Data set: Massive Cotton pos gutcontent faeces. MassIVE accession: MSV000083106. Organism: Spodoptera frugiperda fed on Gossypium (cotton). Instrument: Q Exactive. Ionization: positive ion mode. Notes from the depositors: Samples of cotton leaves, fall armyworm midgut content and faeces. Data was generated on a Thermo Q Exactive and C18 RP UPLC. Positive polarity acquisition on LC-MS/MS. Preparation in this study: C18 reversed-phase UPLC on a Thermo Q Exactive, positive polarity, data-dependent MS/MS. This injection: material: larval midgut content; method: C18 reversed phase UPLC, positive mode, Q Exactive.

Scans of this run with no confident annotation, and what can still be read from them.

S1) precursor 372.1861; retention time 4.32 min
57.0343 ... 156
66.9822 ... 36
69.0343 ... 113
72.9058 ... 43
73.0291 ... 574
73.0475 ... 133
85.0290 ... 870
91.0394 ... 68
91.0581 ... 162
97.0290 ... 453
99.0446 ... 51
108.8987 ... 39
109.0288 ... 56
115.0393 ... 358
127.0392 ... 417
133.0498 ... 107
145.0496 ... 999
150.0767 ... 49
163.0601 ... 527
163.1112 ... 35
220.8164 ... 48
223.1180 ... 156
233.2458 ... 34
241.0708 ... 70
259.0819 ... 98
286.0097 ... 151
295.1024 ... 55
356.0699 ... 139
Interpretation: Ion C14H30NO10+, likely [M+NH4]+ of C14H26O10; structure open. Likely class: Organooxygen compounds.
Ranked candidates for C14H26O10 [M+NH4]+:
  0.11 CCCOC1OC(COC2OCC(O)C(O)C2O)C(O)C(O)C1O
  0.04 CC(C)OC1OC(COC2OCC(O)C(O)C2O)C(O)C(O)C1O
  0.03 CC(C)OC1OC(COC2OCC(O)(CO)C2O)C(O)C(O)C1O
  0.82 none of these
Peak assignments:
  57.0343 C3H5O+
  69.0343 C4H5O+
  73.0291 C3H5O2+
  85.0290 C4H5O2+
  91.0394 C3H7O3+
  97.0290 C5H5O2+
  99.0446 C5H7O2+
  109.0288 C6H5O2+
  115.0393 C5H7O3+
  127.0392 C6H7O3+
  133.0498 C5H9O4+
  145.0496 C6H9O4+
  150.0767 C5H12NO4+
  163.0601 C6H11O5+
  223.1180 C9H19O6+
  241.0708 C11H13O6+
  259.0819 C11H15O7+
  295.1024 C11H19O9+

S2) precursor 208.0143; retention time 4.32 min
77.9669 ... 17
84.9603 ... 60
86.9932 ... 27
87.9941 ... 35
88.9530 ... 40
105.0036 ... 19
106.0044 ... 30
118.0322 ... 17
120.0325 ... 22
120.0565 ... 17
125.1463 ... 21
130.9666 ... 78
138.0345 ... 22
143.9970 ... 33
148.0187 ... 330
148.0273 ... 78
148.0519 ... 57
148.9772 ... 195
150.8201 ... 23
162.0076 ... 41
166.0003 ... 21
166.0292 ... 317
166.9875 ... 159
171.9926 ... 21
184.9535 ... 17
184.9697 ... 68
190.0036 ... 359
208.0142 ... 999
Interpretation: Likely iron adduct ion: FeC4H12N2O4+.

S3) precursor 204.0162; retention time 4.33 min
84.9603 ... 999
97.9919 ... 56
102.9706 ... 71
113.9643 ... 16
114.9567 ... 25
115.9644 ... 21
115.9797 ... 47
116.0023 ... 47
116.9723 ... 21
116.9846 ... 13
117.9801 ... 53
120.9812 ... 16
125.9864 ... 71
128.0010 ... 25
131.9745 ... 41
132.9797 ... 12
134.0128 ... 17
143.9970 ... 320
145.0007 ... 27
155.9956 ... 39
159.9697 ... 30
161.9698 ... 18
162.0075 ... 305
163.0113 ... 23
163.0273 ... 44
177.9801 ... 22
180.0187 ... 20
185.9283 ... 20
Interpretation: Reads as inorganic or metal-containing ion.

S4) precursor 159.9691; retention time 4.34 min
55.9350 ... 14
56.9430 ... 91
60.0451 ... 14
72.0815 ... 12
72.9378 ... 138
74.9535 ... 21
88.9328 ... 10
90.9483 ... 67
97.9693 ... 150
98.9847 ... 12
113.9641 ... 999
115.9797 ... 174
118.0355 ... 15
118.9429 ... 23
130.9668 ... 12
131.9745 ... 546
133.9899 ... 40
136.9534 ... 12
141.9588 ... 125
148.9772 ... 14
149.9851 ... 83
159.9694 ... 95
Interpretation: Reads as inorganic or metal-containing ion.

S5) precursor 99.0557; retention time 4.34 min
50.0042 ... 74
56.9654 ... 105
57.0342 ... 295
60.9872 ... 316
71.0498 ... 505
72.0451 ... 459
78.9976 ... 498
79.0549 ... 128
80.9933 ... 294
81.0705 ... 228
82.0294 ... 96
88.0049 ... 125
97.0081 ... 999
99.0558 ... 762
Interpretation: Ion formula probably C4H7N2O+. This spectrum alone may not be enough to confirm it.

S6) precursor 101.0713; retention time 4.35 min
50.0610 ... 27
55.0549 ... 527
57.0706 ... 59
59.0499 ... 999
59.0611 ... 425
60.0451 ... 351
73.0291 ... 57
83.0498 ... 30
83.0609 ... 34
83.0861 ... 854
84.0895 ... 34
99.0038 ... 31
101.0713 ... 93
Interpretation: Ion formula probably C4H9N2O+.
Ranked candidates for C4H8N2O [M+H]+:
  0.30 N-Nitrosopyrrolidine (NPYR), O=NN1CCCC1
  0.70 none of these
Peak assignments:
  59.0499 C3H7O+
  59.0611 C2H7N2+
  60.0451 C2H6NO+
  101.0713 precursor

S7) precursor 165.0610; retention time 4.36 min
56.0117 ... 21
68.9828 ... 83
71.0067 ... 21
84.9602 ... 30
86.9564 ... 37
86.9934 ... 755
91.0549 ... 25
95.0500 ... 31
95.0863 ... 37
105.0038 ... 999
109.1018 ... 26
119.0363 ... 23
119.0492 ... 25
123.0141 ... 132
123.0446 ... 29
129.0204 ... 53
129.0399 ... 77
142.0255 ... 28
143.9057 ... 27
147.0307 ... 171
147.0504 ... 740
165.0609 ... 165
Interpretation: Precursor loses H2O to 147.0504, C3H6 to 123.0141.

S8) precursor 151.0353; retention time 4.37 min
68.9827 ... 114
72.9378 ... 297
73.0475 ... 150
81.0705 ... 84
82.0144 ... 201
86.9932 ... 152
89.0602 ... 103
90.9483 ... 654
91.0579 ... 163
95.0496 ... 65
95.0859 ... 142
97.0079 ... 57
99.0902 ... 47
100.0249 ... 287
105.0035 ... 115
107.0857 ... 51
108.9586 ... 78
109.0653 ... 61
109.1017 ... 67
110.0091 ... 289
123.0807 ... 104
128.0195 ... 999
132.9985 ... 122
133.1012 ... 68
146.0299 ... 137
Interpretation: Likely magnesium adduct ion: MgC5H7N2O2+. A better scan would help confirm this.

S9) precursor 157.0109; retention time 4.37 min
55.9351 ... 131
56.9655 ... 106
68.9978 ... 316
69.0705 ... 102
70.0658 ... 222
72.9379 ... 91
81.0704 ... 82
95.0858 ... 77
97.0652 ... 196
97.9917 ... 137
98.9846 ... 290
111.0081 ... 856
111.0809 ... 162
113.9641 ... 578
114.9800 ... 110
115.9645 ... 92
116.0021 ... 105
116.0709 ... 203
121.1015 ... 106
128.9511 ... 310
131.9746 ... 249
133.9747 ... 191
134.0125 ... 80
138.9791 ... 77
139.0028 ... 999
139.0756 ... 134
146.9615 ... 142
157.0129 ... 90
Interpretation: Not annotated.

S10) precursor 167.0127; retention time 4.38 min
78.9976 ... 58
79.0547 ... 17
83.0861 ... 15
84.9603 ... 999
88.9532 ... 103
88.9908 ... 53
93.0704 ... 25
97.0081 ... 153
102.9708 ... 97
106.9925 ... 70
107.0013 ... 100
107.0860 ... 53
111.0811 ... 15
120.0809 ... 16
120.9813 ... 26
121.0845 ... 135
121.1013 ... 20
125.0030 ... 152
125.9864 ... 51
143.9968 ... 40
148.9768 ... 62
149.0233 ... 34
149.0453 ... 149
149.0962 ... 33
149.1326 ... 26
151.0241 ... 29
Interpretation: Likely calcium adduct ion: CaC5H7N2O2+.

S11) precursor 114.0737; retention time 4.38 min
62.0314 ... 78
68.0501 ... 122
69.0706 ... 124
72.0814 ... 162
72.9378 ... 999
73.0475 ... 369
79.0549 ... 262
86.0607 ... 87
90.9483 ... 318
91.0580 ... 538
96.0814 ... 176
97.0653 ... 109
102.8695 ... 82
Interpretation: Unassigned.

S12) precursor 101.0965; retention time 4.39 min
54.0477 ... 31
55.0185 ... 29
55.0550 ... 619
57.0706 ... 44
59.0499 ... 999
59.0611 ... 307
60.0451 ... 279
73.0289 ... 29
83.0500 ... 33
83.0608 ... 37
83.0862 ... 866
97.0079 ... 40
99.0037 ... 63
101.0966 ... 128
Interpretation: Ion C6H13O+, likely [M+H]+ of C6H12O; structure open.
Ranked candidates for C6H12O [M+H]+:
  0.12 Ethyl isopropyl ketone, CCC(=O)C(C)C
  0.03 Methyl isobutyl ketone, CC(=O)CC(C)C
  0.85 none of these
Peak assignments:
  55.0550 C4H7+
  57.0706 C4H9+
  59.0499 C3H7O+
  83.0862 C6H11+
  101.0966 precursor

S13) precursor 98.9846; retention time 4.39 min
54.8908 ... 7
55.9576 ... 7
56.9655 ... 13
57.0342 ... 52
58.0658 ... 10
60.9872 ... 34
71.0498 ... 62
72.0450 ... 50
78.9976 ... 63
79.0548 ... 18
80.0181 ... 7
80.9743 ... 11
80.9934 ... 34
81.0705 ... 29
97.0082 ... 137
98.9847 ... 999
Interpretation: Not annotated.

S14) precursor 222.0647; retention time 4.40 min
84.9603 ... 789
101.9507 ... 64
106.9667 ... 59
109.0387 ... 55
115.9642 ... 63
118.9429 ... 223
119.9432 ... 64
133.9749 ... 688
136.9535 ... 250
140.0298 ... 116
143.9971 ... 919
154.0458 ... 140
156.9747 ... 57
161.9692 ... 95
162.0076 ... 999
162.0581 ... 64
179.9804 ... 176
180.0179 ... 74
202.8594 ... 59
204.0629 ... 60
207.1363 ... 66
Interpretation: Likely calcium adduct ion: CaC7H15N2O2Na+.

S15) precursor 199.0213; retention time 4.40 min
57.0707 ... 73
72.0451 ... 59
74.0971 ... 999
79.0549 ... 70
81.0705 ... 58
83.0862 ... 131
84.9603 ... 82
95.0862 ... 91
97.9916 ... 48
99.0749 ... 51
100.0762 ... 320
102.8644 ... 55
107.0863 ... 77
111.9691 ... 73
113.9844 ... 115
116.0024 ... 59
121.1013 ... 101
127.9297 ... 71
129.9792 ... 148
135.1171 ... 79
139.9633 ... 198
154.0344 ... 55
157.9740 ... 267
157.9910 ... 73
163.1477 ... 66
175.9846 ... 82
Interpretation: Ion formula probably C6H8NaO6+. Some main peaks are unassigned, so the spectrum may be mixed.

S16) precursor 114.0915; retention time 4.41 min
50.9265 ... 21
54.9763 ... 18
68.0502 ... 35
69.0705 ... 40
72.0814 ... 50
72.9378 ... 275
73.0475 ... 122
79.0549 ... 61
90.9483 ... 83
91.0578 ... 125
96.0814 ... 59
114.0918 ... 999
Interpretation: Ion C6H12NO+, likely [M+H]+ of C6H11NO; structure open.

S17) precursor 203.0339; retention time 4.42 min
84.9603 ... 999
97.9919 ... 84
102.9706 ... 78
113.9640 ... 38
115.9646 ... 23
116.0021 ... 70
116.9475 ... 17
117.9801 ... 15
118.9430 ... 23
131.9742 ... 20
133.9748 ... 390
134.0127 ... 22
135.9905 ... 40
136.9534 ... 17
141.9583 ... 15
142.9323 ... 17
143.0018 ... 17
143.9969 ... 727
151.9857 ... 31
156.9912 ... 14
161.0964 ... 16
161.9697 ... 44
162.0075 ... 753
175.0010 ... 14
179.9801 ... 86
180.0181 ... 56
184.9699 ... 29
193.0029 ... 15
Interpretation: Likely calcium adduct ion: CaC5H11N2O4+.

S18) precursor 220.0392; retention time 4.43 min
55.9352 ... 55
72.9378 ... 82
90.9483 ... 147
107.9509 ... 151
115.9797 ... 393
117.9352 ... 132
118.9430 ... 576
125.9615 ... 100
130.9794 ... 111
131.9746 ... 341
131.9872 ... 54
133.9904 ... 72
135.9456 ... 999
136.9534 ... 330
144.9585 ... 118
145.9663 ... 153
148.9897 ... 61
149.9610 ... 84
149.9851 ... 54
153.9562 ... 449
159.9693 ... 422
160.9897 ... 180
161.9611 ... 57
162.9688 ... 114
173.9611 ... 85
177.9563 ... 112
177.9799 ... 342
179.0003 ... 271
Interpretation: Reads as inorganic or metal-containing ion.

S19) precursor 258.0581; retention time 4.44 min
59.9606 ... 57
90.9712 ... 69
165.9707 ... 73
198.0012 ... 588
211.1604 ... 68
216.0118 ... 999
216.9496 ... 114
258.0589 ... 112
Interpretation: Tentative formulas, best first: C14H12NO2S+ (score 0.47, explains 56%). Precursor loses C3H6 to 216.0118.
